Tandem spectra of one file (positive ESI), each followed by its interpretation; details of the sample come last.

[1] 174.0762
86.0602	4
88.0759	3
96.0445	8	C5H6NO+
100.0394	43	C4H6NO2+
114.0552	10	C5H8NO2+
128.0708	14	C6H10NO2+
132.0657	100	C5H10NO3+
142.0501	35	C6H8NO3+
156.0657	8	C7H10NO3+
174.0760	11	C7H12NO4+ precursor
Annotation: Likely formula C7H11NO4 ([M+H]+, ion C7H12NO4+). (p = 0.90). Retention time: 98 s.

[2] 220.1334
82.0653	4	C5H8N+
83.0494	9	C5H7O+
84.0446	8	C4H6NO+
110.0602	7	C6H8NO+
111.0442	20	C6H7O2+
113.0599	7	C6H9O2+
118.0862	4	C5H12NO2+
126.0552	11	C6H8NO2+
128.0707	21	C6H10NO2+
152.0706	4	C8H10NO2+
156.0656	4
170.0814	36
188.0920	10
220.1334	100	C13H18NO2+ precursor
Annotation: Ion formula C13H18NO2+; adduct and structure open. Possibly formed in the source. (p = 1.00). Retention time: 101 s.

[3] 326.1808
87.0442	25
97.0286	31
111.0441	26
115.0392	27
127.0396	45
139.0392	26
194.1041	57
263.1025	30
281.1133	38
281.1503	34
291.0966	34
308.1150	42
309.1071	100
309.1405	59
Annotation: Small ions: 127.0396 C6H7O3+, 115.0392 C5H7O3+, 111.0441 C6H7O2+, 97.0286 C5H5O2+, 87.0442 C4H7O2+. No confident formula. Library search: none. Retention time: 88 s.

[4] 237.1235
85.0283	2	C4H5O2+
87.0443	3	C4H7O2+
99.0443	3	C5H7O2+
127.0392	5	C6H7O3+
164.0708	3	C9H10NO2+
177.0657	2	C9H9N2O2+
177.1033	3	C10H13N2O+
191.0811	2	C10H11N2O2+
191.1189	5	C11H15N2O+
192.1023	3	C11H14NO2+
219.0800	4
219.1125	17	C12H15N2O2+
220.0969	5	C12H14NO3+
237.1236	100	C12H17N2O3+ precursor
Annotation: Likely formula C12H16N2O3 ([M+H]+, ion C12H17N2O3+). (p = 0.77). Retention time: 101 s.
Ranked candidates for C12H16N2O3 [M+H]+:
- 0.13 Cyclobarbital, CCC1(C2=CCCCC2)C(=O)NC(=O)NC1=O
- 0.87 something else

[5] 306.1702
87.0443	2	C4H7O2+
96.0808	3	C6H10N+
98.0599	2	C5H8NO+
126.0555	2	C6H8NO2+
130.0863	2	C6H12NO2+
242.1172	1	C15H16NO2+
243.1347	3
253.1062	2
261.1232	2
274.1468	5
288.1287	3
288.1601	3	C17H22NO3+
289.1195	2
306.1703	100	C17H24NO4+ precursor
Annotation: Best ion formula, uncertain: C17H24NO4+. (p = 0.57). Retention time: 101 s.

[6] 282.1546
97.0284	27	C5H5O2+
111.0442	20	C6H7O2+
127.0393	15	C6H7O3+
151.0757	33	C9H11O2+
179.0696	19	C10H11O3+
197.0443	14
197.0810	100	C10H13O4+
215.0915	30	C10H15O5+
236.1289	21
237.1233	30
264.0878	13
264.1202	30
264.1606	19
265.1177	27
Annotation: Best ion formula, uncertain: C11H24NO7+. (p = 0.76). Retention time: 88 s.

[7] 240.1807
81.0337	11	C5H5O+
85.0286	11	C4H5O2+
87.0442	18	C4H7O2+
89.0599	55	C4H9O2+
99.0442	28	C5H7O2+
127.0391	20
133.0861	30
141.0547	14
159.0654	42
173.0812	17
191.0916	14
195.1232	100	C8H19O5+
222.0763	24
222.1479	10
Annotation: Likely formula C10H22O5 ([M+NH4]+, ion C10H26NO5+). A better scan would help confirm this. (p = 0.85). Retention time: 99 s.

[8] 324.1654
99.0442	20	C5H7O2+
111.0441	23	C6H7O2+
116.0707	21	C5H10NO2+
140.1071	27	C8H14NO+
192.1022	23	C11H14NO2+
278.1409	34
279.1334	69
289.1172	21
292.1402	36	C12H22NO7+
306.0999	33
306.1400	35
306.1728	24
307.0912	23
307.1295	100
Annotation: Likely formula C13H25NO8 ([M+H]+, ion C13H26NO8+). Likely class: Organooxygen compounds. A better scan would help confirm this. (p = 0.85). Retention time: 89 s.

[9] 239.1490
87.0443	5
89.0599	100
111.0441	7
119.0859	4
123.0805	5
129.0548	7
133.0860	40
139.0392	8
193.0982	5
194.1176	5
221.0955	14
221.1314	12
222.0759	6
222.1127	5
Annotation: Small ions: 133.0860 C6H13O3+, 89.0599 C4H9O2+. Possible markers: 133.0860 (polyethylene glycol unit), 89.0599 (polyethylene glycol unit). Candidate ion formulas, none certain: C10H23O6+ (54% of fragment height). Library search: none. Retention time: 86 s.

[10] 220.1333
82.0654	3	C5H8N+
83.0493	7	C5H7O+
84.0446	6	C4H6NO+
110.0602	6	C6H8NO+
111.0442	19	C6H7O2+
113.0598	3	C6H9O2+
126.0551	11	C6H8NO2+
128.0707	30	C6H10NO2+
152.0707	4	C8H10NO2+
170.0813	42
174.1274	3	C12H16N+
188.0919	10
202.1226	4	C13H16NO+
220.1334	100	C13H18NO2+ precursor
Annotation: Likely formula C13H17NO2 ([M+H]+, ion C13H18NO2+). (p = 0.79). Retention time: 95 s.

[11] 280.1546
111.0443	3	C6H7O2+
125.0598	2	C7H9O2+
139.0390	1	C7H7O3+
149.0233	2	C8H5O3+
150.0269	2
159.0587	2
203.1098	2
220.1340	2	C13H18NO2+
234.1496	2	C14H20NO2+
235.1089	2
262.1058	4
262.1450	4	C15H20NO3+
263.1010	4
280.1550	100	C15H22NO4+ precursor
Annotation: Best ion formula, uncertain: C15H22NO4+. (p = 0.89). Retention time: 85 s.

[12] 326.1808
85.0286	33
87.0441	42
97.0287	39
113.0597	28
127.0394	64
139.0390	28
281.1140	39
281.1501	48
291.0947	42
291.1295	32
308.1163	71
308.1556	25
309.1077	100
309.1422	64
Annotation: Best ion formula, uncertain: C13H28NO8+. This spectrum alone may not be enough to confirm it. Retention time: 94 s.

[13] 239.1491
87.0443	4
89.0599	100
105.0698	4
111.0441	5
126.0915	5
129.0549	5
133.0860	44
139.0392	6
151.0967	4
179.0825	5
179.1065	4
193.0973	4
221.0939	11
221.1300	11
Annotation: Candidate ion formulas, none certain: C10H23O6+ (55% of fragment height). Top candidate: [M+H]+ of C10H22O6. Assuming C10H23O6+: fragments: 133.0860 C6H13O3+, 129.0549 C6H9O3+, 111.0441 C6H7O2+, 89.0599 C4H9O2+, 87.0443 C4H7O2+. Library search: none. Retention time: 98 s.

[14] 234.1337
83.0494	46	C5H7O+
97.0649	21	C6H9O+
99.0442	100	C5H7O2+
110.0602	35	C6H8NO+
111.0442	59	C6H7O2+
125.0598	62	C7H9O2+
128.0707	31	C6H10NO2+
142.0864	60	C7H12NO2+
143.0705	27	C7H11O3+
152.0708	24	C8H10NO2+
170.0814	24	C8H12NO3+
184.0971	41	C9H14NO3+
202.1076	67	C9H16NO4+
217.1082	23	C10H17O5+
Annotation: Tentatively N-(4-hydroxy-2,5-dimethoxy-6-methyloxan-3-yl)acetamide, COC1OC(C)C(OC)C(O)C1NC(C)=O or a related isomer (C10H19NO5, [M+H]+). (p = 0.51). Retention time: 87 s.

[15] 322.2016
97.0283	3	C5H5O2+
125.0597	3	C7H9O2+
126.0550	3	C6H8NO2+
135.0443	3	C8H7O2+
138.0551	8	C7H8NO2+
168.0656	3	C8H10NO3+
194.1180	4	C11H16NO2+
195.0655	3	C10H11O4+
277.1181	4
304.0752	5
304.1225	3
304.1560	3
305.1139	4
322.2019	100	C18H28NO4+ precursor
Annotation: Best ion formula, uncertain: C18H28NO4+. A better scan would help confirm this. (p = 0.90). Retention time: 103 s.

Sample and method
Source given for the study: Ocean Environmental Samples
Instrument: Q Exactive
Method: Q Exactive
Title: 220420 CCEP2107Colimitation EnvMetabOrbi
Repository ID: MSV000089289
